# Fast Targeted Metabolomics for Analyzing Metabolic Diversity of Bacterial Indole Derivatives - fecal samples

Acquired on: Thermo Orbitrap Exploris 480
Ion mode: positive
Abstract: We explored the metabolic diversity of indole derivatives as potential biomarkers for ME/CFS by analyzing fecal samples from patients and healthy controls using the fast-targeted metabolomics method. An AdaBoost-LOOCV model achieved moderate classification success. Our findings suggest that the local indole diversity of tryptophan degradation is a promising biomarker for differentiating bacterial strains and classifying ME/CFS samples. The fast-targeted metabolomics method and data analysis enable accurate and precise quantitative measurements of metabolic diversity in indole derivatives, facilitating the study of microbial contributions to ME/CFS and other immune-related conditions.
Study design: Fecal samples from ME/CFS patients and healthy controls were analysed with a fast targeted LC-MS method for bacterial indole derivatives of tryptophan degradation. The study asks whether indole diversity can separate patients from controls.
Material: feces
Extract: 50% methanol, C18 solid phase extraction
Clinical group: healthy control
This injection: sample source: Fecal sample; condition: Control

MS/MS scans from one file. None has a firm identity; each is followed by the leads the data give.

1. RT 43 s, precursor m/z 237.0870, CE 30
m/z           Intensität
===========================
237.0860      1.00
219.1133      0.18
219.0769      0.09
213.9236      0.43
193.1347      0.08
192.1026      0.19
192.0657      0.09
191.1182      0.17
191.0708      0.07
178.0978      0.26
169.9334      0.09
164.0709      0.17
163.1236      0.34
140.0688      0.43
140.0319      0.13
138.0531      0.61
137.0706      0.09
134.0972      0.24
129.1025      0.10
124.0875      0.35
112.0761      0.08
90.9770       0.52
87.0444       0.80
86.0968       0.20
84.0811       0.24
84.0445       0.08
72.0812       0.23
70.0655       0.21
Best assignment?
Best ion formula, uncertain: C11H13N2O4+. A better scan would help confirm this.

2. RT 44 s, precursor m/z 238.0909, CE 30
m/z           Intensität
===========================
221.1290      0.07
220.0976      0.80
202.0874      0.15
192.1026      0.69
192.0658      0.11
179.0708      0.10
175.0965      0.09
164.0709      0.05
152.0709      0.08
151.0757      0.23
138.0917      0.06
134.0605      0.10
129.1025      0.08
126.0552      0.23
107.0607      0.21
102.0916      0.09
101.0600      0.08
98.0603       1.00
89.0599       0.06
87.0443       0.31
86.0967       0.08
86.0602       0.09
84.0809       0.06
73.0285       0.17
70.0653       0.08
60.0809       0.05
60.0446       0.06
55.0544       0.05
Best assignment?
Fragments with one fitting formula: 138.0917 C8H12NO+, 134.0605 C8H8NO+, 126.0552 C6H8NO2+, 102.0916 C5H12NO+, 101.0600 C5H9O2+, 98.0603 C5H8NO+, 89.0599 C4H9O2+, 87.0443 C4H7O2+, 86.0967 C5H12N+, 86.0602 C4H8NO+, 84.0809 C5H10N+, 73.0285 C3H5O2+, 70.0653 C4H8N+, 60.0809 C3H10N+, 60.0446 C2H6NO+. No confident formula. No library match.

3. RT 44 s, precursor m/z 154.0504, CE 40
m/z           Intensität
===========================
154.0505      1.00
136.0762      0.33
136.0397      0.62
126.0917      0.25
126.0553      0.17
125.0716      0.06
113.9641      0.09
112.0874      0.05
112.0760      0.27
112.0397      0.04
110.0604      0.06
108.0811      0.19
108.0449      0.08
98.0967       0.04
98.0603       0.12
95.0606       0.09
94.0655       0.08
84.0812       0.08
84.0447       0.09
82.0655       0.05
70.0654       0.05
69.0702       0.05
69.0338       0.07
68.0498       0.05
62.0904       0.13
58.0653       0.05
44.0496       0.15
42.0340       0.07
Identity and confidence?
Ion C7H8NO3+, likely [M+H]+ of C7H7NO3; structure open.
